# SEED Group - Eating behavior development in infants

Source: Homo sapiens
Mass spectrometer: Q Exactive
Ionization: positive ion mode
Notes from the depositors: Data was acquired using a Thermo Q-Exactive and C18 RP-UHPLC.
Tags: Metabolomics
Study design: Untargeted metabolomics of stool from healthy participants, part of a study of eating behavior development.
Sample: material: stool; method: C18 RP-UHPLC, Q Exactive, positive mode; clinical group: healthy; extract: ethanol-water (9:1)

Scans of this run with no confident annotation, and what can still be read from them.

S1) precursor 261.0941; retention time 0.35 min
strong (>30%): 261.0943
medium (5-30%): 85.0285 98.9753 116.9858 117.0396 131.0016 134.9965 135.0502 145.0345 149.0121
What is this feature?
By mass alone: 85.0285 C4H5O2+.

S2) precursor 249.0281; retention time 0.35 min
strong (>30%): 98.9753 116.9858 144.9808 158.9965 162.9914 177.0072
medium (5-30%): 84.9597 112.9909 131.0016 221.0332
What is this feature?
Reads as calcium adduct ion (CaC7H13O7+).

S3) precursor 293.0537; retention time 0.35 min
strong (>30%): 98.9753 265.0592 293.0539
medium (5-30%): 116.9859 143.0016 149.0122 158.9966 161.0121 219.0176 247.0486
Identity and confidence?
Mass differences fit CO to 265.0592, CH2O2 to 247.0486, C5H8O4 to 161.0121. Ranked ion formulas (unconfirmed): C7H19O8P2+, score 0.11.

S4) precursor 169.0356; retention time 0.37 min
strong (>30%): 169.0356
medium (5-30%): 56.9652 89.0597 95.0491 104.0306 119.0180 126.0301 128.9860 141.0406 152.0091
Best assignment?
[M+H]+ of C5H4N4O3; best candidate, uncertain: Uric acid, O=c1[nH]c(=O)c2[nH]c(O)nc2[nH]1.

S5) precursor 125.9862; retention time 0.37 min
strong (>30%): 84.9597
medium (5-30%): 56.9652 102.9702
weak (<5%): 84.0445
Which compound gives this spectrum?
Reads as calcium adduct ion (CaC3H4NO2+).

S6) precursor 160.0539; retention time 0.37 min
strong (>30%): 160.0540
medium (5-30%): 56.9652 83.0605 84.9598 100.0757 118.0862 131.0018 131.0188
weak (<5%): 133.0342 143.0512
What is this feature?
By mass alone: 100.0757 C5H10NO+, 83.0605 C4H7N2+.

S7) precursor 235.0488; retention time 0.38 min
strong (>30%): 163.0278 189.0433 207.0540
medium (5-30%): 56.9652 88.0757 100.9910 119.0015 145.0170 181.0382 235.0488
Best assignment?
Reads as metal adduct ion.

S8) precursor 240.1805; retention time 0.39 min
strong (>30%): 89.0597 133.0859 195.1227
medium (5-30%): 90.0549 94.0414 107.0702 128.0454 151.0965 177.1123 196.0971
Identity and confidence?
[M+NH4]+ of C10H22O5; best candidate, uncertain: 3,6,9,12-Tetraoxatetradecan-1-ol, CCOCCOCCOCCOCCO. Likely class: Organooxygen compounds.
Possible structures for C10H22O5 [M+NH4]+ (probability): 3,6,9,12-Tetraoxatetradecan-1-ol, CCOCCOCCOCCOCCO: 69%; something else: 31%
Fragment ions: 195.1227 = C8H19O5+; 177.1123 = C8H17O4+; 151.0965 = C6H15O4+; 107.0702 = C4H11O3+; 89.0597 = C4H9O2+

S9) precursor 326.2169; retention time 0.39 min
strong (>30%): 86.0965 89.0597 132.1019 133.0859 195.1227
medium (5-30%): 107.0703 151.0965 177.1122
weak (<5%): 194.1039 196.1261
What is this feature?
Best ion formula, uncertain: C14H32NO7+. This ion alone may not settle the call.
Fragment ions: 195.1227 = C8H19O5+; 177.1122 = C8H17O4+; 151.0965 = C6H15O4+; 132.1019 = C6H14NO2+; 107.0703 = C4H11O3+; 89.0597 = C4H9O2+; 86.0965 = C5H12N+

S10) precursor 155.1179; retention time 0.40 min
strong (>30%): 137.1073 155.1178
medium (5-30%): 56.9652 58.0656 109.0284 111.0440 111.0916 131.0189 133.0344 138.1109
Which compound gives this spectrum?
C8H15N2O+; most likely C8H14N2O as [M+H]+. No structure assigned.
Possible structures for C8H14N2O [M+H]+ (probability): (2-butyl-1H-imidazol-5-yl)methanol, CCCCc1ncc(CO)[nH]1: 14%; ON=C1CCCN2CCCC12: 3%; something else: 83%
Fragment ions: 155.1178 = C8H15N2O+ (precursor); 137.1073 = C8H13N2+; 111.0916 = C6H11N2+; 58.0656 = C3H8N+

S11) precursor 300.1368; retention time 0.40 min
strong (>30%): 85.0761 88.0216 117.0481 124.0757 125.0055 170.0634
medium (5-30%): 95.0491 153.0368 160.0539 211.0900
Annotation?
C13H22N3O3S+; most likely C13H21N3O3S as [M+H]+. No structure assigned.
Fragment ions: 211.0900 = C10H15N2OS+; 170.0634 = C8H12NOS+; 160.0539 = C5H10N3OS+; 153.0368 = C8H9OS+; 125.0055 = C6H5OS+; 124.0757 = C7H10NO+; 117.0481 = C4H9N2S+; 95.0491 = C6H7O+; 88.0216 = C3H6NS+; 85.0761 = C4H9N2+

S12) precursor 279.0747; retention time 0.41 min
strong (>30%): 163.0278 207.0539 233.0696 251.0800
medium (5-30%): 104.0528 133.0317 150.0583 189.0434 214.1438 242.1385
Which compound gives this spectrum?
Mass differences fit CO to 251.0800, CH2O2 to 233.0696.

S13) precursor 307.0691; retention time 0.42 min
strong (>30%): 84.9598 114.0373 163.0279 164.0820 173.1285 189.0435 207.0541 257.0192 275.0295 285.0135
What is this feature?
Unassigned.

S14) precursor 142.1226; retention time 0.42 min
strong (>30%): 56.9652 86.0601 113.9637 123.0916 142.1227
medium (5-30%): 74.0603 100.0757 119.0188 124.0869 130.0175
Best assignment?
C8H16NO+; most likely C8H15NO as [M+H]+. No structure assigned. Some main peaks are unassigned, so the spectrum may be mixed.

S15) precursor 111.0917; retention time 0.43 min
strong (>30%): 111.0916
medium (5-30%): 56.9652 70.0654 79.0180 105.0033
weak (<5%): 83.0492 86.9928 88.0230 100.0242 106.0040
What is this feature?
Best ion formula, uncertain: C6H11N2+.

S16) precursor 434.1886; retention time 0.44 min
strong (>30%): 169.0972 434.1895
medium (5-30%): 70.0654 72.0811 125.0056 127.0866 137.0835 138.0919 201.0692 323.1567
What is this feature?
C17H32N5O4S2+; most likely C17H31N5O4S2 as [M+H]+. No structure assigned. Likely class: Carboxylic acids and derivatives.
Fragment ions: 434.1895 = C17H32N5O4S2+ (precursor); 323.1567 = C12H27N4O2S2+; 169.0972 = C8H13N2O2+; 138.0919 = C8H12NO+; 137.0835 = C8H11NO+•; 127.0866 = C6H11N2O+; 125.0056 = C6H5OS+; 72.0811 = C4H10N+; 70.0654 = C4H8N+

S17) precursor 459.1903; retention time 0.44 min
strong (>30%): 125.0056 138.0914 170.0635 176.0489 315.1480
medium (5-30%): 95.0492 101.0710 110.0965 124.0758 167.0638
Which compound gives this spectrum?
By mass alone: 138.0914 C8H12NO+, 124.0758 C7H10NO+, 110.0965 C7H12N+, 101.0710 C4H9N2O+, 95.0492 C6H7O+. Ranked ion formulas (unconfirmed): C19H31N4O7S+, score 0.09.

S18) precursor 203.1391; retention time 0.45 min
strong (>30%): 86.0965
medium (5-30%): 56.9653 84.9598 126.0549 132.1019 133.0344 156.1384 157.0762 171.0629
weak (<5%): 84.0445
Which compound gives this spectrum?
C9H19N2O3+; most likely C9H18N2O3 as [M+H]+. No structure assigned. Likely class: Carboxylic acids and derivatives.
Possible structures for C9H18N2O3 [M+H]+ (probability): Leu-ala, CC(C)CC(N)C(=O)NC(C)C(=O)O: 10%; Ala-Ile, CCC(C)C(NC(=O)C(C)N)C(=O)O: 7%; Ala-Leu, CC(C)CC(NC(=O)C(C)N)C(=O)O: 5%; something else: 78%
Fragment ions: 132.1019 = C6H14NO2+; 126.0549 = C6H8NO2+; 86.0965 = C5H12N+; 84.0445 = C4H6NO+

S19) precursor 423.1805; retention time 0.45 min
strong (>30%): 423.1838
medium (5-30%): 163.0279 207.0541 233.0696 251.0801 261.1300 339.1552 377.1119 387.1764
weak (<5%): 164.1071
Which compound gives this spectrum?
By mass alone: 164.1071 C10H14NO+.

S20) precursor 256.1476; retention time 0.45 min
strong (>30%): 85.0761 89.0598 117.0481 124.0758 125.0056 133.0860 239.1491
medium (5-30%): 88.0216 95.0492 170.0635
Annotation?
C12H22N3OS+; most likely C12H21N3OS as [M+H]+. No structure assigned. This scan alone may not settle the call.
Fragment ions: 170.0635 = C8H12NOS+; 125.0056 = C6H5OS+; 124.0758 = C7H10NO+; 117.0481 = C4H9N2S+; 95.0492 = C6H7O+; 88.0216 = C3H6NS+; 85.0761 = C4H9N2+

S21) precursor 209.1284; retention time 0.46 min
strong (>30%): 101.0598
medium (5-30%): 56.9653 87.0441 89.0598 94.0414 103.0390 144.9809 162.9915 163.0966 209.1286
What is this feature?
Best ion formula, uncertain: C11H17N2O2+.
Fragment ions: 209.1286 = C11H17N2O2+ (precursor); 101.0598 = C5H9O2+; 87.0441 = C4H7O2+

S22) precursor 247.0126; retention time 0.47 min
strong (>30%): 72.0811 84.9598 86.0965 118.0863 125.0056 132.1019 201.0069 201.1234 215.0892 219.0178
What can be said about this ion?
Mass differences fit CO to 219.0178, CH2O2 to 201.0069, C6H10O5 to 84.9598.

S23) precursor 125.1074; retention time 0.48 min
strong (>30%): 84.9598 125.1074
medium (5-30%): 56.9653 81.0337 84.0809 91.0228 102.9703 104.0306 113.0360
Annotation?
Composition C7H13N2+; not identified further. This scan alone may not settle the call. Some main peaks are unassigned, so the spectrum may be mixed.

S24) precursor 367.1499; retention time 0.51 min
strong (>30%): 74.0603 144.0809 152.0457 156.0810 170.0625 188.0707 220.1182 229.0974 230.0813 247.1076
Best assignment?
By mass alone: 156.0810 C11H10N+, 144.0809 C10H10N+, 74.0603 C3H8NO+.

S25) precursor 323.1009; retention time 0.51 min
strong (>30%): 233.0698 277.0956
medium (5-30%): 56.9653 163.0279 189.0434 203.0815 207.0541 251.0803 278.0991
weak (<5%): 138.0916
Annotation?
Reads as metal adduct ion.

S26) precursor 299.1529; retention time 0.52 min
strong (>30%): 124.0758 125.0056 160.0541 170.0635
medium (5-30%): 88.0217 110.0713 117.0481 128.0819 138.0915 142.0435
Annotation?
C13H23N4O2S+; most likely C13H22N4O2S as [M+H]+. No structure assigned. Likely class: Organonitrogen compounds.
Fragment ions: 170.0635 = C8H12NOS+; 160.0541 = C5H10N3OS+; 142.0435 = C5H8N3S+; 138.0915 = C8H12NO+; 128.0819 = C5H10N3O+; 125.0056 = C6H5OS+; 124.0758 = C7H10NO+; 117.0481 = C4H9N2S+; 110.0713 = C5H8N3+; 88.0217 = C3H6NS+

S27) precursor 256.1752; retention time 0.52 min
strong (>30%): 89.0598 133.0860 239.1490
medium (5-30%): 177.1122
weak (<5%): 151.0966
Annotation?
[M+NH4]+ of C10H22O6; probably pentaethylene glycol, OCCOCCOCCOCCOCCO or a near isomer. Likely class: Organooxygen compounds.
Possible structures for C10H22O6 [M+NH4]+ (probability): pentaethylene glycol, OCCOCCOCCOCCOCCO: 46%; something else: 54%
Fragment ions: 239.1490 = C10H23O6+; 177.1122 = C8H17O4+; 151.0966 = C6H15O4+; 89.0598 = C4H9O2+

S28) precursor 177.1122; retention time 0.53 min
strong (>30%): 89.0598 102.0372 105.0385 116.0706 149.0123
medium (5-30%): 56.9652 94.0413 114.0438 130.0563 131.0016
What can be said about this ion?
Best ion formula, uncertain: C8H17O4+. Some main peaks are unassigned, so the spectrum may be mixed.

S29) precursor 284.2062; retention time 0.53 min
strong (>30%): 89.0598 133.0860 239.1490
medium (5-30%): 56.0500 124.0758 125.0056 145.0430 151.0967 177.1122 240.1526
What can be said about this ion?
[M+NH4]+ of C12H26O6; best candidate, uncertain: 3,6,9,12,15-Pentaoxaheptadecan-1-ol, CCOCCOCCOCCOCCOCCO. Likely class: Organooxygen compounds.
Possible structures for C12H26O6 [M+NH4]+ (probability): 3,6,9,12,15-Pentaoxaheptadecan-1-ol, CCOCCOCCOCCOCCOCCO: 53%; something else: 47%
Fragment ions: 239.1490 = C10H23O6+; 151.0967 = C6H15O4+; 89.0598 = C4H9O2+

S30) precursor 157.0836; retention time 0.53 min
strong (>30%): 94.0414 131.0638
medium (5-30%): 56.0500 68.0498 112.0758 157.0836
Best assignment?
Best ion formula, uncertain: C6H14NaO3+. This scan alone may not settle the call. Some main peaks are unassigned, so the spectrum may be mixed.

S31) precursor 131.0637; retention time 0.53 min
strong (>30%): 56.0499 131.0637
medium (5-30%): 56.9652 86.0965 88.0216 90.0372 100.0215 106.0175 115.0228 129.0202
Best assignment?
C5H11N2S+; most likely C5H10N2S as [M+H]+. No structure assigned.
Fragment ions: 131.0637 = C5H11N2S+ (precursor); 100.0215 = C4H6NS+; 90.0372 = C3H8NS+; 88.0216 = C3H6NS+; 56.0499 = C3H6N+

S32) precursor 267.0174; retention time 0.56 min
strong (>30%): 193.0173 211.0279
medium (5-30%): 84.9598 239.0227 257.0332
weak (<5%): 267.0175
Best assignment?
Reads as metal adduct ion.

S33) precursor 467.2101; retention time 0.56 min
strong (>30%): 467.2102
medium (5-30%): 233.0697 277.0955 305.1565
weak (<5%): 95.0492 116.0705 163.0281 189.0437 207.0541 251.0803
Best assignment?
Composition C18H36NaO12+; not identified further. This ion alone may not settle the call.

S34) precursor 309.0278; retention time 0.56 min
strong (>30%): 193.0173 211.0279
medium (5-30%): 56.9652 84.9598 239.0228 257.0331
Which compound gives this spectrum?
Reads as metal adduct ion.
